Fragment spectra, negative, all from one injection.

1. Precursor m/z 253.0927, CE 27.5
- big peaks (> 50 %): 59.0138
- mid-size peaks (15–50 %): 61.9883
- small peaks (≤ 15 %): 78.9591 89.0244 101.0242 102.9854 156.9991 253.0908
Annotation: Ion formula probably C9H17O8-.
Peak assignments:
- 59.0138 = C2H3O2-
- 89.0244 = C3H5O3-
- 101.0242 = C4H5O3-
- 253.0908 = precursor

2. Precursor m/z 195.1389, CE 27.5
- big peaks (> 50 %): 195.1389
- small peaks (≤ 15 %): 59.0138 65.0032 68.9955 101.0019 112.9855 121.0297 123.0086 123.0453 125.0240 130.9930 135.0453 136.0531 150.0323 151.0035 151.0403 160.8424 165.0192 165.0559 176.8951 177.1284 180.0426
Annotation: The ion is C12H19O2-.

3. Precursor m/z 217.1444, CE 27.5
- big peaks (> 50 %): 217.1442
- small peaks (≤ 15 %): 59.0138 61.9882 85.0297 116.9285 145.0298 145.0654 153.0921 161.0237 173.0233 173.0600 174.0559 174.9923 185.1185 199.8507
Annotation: Likely formula C11H22O4 ([M-H]-, ion C11H21O4-).
Peak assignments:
- 59.0138 = C2H3O2-
- 85.0297 = C4H5O2-
- 153.0921 = C9H13O2- loss of C2H8O2
- 185.1185 = C10H17O3- loss of CH4O
- 217.1442 = precursor

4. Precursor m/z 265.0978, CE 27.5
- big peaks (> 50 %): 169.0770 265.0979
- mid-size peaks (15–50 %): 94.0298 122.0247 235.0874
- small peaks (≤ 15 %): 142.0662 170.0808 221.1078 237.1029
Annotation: Ion formula probably C16H13N2O2-.
Peak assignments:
- 94.0298 = C5H4NO-
- 122.0247 = C6H4NO2-
- 142.0662 = C10H8N-
- 169.0770 = C11H9N2- loss of C5H4O2
- 235.0874 = C15H11N2O- loss of CH2O
- 265.0979 = precursor

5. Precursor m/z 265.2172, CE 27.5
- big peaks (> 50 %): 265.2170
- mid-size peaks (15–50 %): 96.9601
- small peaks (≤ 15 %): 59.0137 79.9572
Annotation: Ion formula probably C17H29O2-.

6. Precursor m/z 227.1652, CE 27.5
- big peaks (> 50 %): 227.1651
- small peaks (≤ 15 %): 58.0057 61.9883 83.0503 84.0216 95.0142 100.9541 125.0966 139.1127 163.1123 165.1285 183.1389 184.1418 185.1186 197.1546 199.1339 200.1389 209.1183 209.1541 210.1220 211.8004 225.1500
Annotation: Tentatively the lipid FA 13:1;O (C13H24O3, [M-H]-).
Peak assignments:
- 83.0503 = C5H7O-
- 95.0142 = C5H3O2-
- 125.0966 = C8H13O-
- 163.1123 = C11H15O- loss of C2H8O2
- 165.1285 = C11H17O- loss of C2H6O2
- 183.1389 = C11H19O2- loss of C2H4O
- 185.1186 = C10H17O3- loss of C3H6
- 197.1546 = C12H21O2- loss of CH2O
- 199.1339 = C11H19O3- loss of C2H4
- 209.1541 = C13H21O2- loss of H2O
- 227.1651 = precursor

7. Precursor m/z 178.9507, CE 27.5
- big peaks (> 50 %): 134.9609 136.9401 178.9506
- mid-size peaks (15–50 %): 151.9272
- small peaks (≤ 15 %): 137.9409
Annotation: Likely inorganic or metal-containing ion.

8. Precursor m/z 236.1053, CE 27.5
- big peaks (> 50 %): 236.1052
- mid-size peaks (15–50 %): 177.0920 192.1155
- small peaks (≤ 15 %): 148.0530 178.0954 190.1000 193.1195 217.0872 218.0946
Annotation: Neutral losses: H2O to 218.0946, CO2 to 192.1155.

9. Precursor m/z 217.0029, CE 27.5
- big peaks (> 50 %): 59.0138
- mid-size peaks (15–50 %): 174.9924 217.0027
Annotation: Neutral losses: C2H2O to 174.9924. By mass alone: 59.0138 C2H3O2-. Tentative formulas, best first: C4H11O6P2- (score 0.09, explains 48%).

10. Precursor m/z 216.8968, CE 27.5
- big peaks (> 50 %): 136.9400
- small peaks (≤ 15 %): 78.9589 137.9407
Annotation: Likely inorganic or metal-containing ion.

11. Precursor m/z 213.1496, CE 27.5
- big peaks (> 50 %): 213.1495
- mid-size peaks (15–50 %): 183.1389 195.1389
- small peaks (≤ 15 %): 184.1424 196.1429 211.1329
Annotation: Likely formula C12H22O3 ([M-H]-, ion C12H21O3-).
Peak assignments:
- 183.1389 = C11H19O2- loss of CH2O
- 195.1389 = C12H19O2- loss of H2O
- 213.1495 = precursor

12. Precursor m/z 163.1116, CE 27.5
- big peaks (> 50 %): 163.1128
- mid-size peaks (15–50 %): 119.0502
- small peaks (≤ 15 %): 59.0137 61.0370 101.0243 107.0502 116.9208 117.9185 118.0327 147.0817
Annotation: By mass alone: 107.0502 C7H7O-.

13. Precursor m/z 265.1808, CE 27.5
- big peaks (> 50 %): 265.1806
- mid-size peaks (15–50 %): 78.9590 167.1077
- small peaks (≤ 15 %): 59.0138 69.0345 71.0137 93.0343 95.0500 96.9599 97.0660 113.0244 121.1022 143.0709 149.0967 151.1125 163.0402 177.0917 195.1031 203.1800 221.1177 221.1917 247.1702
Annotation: Tentatively the lipid FA 16:3;O (C16H26O3, [M-H]-).
Peak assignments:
- 59.0138 = C2H3O2-
- 69.0345 = C4H5O-
- 71.0137 = C3H3O2-
- 93.0343 = C6H5O-
- 95.0500 = C6H7O-
- 97.0660 = C6H9O-
- 113.0244 = C5H5O3-
- 121.1022 = C9H13-
- 143.0709 = C7H11O3-
- 149.0967 = C10H13O-
- 151.1125 = C10H15O-
- 167.1077 = C10H15O2- loss of C6H10O
- 177.0917 = C11H13O2- loss of C5H12O
- 195.1031 = C11H15O3- loss of C5H10
- 203.1800 = C15H23- loss of CH2O3
- 221.1917 = C15H25O- loss of CO2
- 247.1702 = C16H23O2- loss of H2O
- 265.1806 = precursor

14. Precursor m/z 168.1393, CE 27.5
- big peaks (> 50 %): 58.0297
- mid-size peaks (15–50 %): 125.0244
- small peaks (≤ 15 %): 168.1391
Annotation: By mass alone: 58.0297 C2H4NO-.

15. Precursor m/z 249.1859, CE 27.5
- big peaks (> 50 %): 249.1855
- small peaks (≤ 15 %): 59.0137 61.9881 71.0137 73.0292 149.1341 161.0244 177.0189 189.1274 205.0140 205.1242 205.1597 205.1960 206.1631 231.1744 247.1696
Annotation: Tentatively the lipid FA 16:3 (C16H26O2, [M-H]-).
Peak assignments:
- 59.0137 = C2H3O2-
- 71.0137 = C3H3O2-
- 149.1341 = C11H17-
- 205.1597 = C14H21O- loss of C2H4O
- 205.1960 = C15H25- loss of CO2
- 249.1855 = precursor

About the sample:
Study organism: Nyssa sinensis
MS platform: Q Exactive
Title: Reference metabolome of Nyssa sinensis, several tissues, redundant spectra removed
